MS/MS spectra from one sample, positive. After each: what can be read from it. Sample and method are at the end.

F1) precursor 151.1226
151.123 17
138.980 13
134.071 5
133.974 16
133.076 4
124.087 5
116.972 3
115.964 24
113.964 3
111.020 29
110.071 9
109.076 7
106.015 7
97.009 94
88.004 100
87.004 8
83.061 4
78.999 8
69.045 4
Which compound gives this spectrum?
No annotation. Observed at 10.0 min.

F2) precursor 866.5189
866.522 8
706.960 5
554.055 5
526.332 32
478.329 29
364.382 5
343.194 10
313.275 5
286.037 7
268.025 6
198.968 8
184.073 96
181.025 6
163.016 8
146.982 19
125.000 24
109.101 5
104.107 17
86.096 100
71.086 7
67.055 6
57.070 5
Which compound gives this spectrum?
No confident match or formula. Observed at 8.3 min.

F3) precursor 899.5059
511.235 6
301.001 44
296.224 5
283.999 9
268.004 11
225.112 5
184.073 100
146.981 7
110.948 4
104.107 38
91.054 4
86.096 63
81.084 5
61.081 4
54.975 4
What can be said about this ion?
Unassigned. Observed at 7.8 min.

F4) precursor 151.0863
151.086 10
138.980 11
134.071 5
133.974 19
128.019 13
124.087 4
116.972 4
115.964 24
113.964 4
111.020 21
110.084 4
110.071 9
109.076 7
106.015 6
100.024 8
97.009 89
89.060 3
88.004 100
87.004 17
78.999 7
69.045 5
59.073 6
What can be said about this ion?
Best ion formula, uncertain: C8H11N2O+. The call may need more than this one scan. Much of the strong signal is not assigned to this ion. Observed at 7.9 min.

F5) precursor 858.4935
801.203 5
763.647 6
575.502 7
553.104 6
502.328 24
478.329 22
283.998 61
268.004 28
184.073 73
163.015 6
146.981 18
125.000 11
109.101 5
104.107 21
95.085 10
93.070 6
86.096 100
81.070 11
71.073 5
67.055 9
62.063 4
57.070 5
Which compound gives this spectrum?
No annotation. Observed at 8.8 min.

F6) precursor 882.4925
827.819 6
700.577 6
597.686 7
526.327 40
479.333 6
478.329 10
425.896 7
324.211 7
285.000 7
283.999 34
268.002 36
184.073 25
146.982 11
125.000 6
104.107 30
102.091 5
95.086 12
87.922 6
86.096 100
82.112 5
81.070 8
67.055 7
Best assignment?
Not annotated. Observed at 8.2 min.

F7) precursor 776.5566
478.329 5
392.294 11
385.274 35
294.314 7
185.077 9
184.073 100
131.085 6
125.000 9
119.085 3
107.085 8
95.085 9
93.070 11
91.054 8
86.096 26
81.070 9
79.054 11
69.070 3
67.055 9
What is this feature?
Best ion formula, uncertain: C45H79NO7P+. Likely class: Glycerophospholipids. Confidence 0.85. Observed at 8.2 min.
Peak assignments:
- m/z 67.055 C5H7+
- m/z 79.054 C6H7+
- m/z 81.070 C6H9+
- m/z 86.096 C5H12N+
- m/z 91.054 C7H7+
- m/z 93.070 C7H9+
- m/z 95.085 C7H11+
- m/z 107.085 C8H11+
- m/z 125.000 C2H6O4P+
- m/z 131.085 C10H11+
- m/z 184.073 C5H15NO4P+
- m/z 385.274 C25H37O3+
- m/z 478.329 C24H49NO6P+

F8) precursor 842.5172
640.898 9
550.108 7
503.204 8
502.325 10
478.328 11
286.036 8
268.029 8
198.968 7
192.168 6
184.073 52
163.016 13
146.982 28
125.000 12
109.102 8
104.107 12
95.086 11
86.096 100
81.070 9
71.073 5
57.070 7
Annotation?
Unknown. Observed at 8.9 min.

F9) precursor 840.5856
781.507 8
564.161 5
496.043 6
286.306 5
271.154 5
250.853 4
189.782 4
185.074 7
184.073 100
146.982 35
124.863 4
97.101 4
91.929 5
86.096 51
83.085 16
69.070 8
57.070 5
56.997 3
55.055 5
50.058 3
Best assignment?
Best ion formula, uncertain: C48H84NNaO7P+. Likely class: Glycerophospholipids. Confidence 0.71. Observed at 9.9 min.
Peak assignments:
- m/z 55.055 C4H7+
- m/z 57.070 C4H9+
- m/z 69.070 C5H9+
- m/z 83.085 C6H11+
- m/z 86.096 C5H12N+
- m/z 97.101 C7H13+
- m/z 146.982 C2H5NaO4P+

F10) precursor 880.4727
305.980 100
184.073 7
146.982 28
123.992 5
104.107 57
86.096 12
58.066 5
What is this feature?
Unknown. Observed at 10.0 min.

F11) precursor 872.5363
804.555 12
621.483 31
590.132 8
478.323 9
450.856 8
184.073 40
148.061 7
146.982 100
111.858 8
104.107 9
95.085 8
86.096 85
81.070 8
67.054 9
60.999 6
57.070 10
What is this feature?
Unassigned. Observed at 8.7 min.

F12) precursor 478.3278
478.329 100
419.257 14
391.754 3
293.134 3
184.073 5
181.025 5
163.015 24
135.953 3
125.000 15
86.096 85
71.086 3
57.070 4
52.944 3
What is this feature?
Probably LPC 16:0, C24H50NO7P, as [M+H-H2O]+. Confidence 0.80. Observed at 9.1 min.
Peak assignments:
- m/z 57.070 C4H9+
- m/z 86.096 C5H12N+
- m/z 125.000 C2H6O4P+
- m/z 163.015 C5H8O4P+
- m/z 181.025 C5H10O5P+
- m/z 184.073 C5H15NO4P+
- m/z 419.257 C21H40O6P+ (C3H9N lost)
- m/z 478.329 C24H49NO6P+ precursor

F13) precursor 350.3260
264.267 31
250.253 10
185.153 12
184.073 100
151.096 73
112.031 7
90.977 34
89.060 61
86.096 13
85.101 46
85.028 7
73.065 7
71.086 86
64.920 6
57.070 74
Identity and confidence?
Unassigned. Observed at 8.0 min.

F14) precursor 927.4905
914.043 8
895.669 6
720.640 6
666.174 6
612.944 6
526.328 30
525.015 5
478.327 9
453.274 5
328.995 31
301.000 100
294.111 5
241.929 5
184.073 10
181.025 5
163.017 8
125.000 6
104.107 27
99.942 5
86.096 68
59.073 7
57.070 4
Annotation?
Unknown. Observed at 7.8 min.

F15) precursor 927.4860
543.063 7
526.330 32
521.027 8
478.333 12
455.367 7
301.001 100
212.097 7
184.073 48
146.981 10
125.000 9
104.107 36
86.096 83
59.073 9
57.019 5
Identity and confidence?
Not annotated. Observed at 8.3 min.

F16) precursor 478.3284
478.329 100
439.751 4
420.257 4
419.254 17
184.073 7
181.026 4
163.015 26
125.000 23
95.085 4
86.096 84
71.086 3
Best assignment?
Probably LPC 16:0, C24H50NO7P, as [M+H-H2O]+. Confidence 0.81. Observed at 8.6 min.
Peak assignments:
- m/z 71.086 C5H11+
- m/z 86.096 C5H12N+
- m/z 95.085 C7H11+
- m/z 125.000 C2H6O4P+
- m/z 163.015 C5H8O4P+
- m/z 181.026 C5H10O5P+
- m/z 184.073 C5H15NO4P+
- m/z 419.254 C21H40O6P+ (C3H9N lost)
- m/z 478.329 C24H49NO6P+ precursor

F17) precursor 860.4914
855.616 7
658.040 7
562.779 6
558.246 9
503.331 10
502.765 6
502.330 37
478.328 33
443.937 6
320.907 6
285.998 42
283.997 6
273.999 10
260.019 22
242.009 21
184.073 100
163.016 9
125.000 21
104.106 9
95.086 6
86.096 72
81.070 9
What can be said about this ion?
No annotation. Observed at 9.4 min.

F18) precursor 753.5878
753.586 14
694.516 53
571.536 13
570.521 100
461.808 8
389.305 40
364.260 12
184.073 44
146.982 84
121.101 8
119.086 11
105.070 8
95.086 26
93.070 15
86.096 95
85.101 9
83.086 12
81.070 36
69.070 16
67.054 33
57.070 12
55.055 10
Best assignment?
Composition C41H83N2NaO6P+; not identified further. A better scan would help confirm this. Confidence 0.91. Observed at 9.5 min.
Peak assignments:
- m/z 55.055 C4H7+
- m/z 57.070 C4H9+
- m/z 67.054 C5H7+
- m/z 69.070 C5H9+
- m/z 81.070 C6H9+
- m/z 83.086 C6H11+
- m/z 85.101 C6H13+
- m/z 86.096 C5H12N+
- m/z 93.070 C7H9+
- m/z 95.086 C7H11+
- m/z 105.070 C8H9+
- m/z 119.086 C9H11+
- m/z 121.101 C9H13+
- m/z 146.982 C2H5NaO4P+
- m/z 570.521 C36H69NNaO2+
- m/z 694.516 C38H74NNaO6P+ (C3H9N lost)
- m/z 753.586 C41H83N2NaO6P+ precursor

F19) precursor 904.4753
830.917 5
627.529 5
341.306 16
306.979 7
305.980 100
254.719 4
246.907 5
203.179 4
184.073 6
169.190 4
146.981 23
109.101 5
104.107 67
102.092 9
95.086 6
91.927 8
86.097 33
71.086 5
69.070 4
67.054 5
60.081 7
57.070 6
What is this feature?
No confident match or formula. Observed at 8.5 min.

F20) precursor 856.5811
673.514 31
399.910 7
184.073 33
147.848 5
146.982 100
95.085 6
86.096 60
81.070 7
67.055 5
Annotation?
Probably PC 40:6, C48H84NO8P, as [M+Na]+. Confidence 0.89. Observed at 9.5 min.
Peak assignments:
- m/z 67.055 C5H7+
- m/z 81.070 C6H9+
- m/z 86.096 C5H12N+
- m/z 95.085 C7H11+
- m/z 146.982 C2H5NaO4P+

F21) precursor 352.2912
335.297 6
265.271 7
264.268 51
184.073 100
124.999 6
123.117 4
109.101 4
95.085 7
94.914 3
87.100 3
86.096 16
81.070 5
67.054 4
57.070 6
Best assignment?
Unknown. Observed at 8.5 min.

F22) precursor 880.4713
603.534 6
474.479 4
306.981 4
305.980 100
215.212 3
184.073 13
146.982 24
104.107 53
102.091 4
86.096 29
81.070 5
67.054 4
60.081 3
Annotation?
Unassigned. Observed at 8.8 min.

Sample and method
MS platform: Q Exactive
Preparation in this study: 80% ethanol extraction of NIST SRM 1950; UHPLC on Phenomenex Kinetex (1.3, 1.7, 2.6 um) and Luna (1.6 um Polar, PS) C18 columns; Thermo Q Exactive, positive mode, DDA MS2.
Run details: run type: pooled QC; method: Kinetex 1.3 um C18
Project: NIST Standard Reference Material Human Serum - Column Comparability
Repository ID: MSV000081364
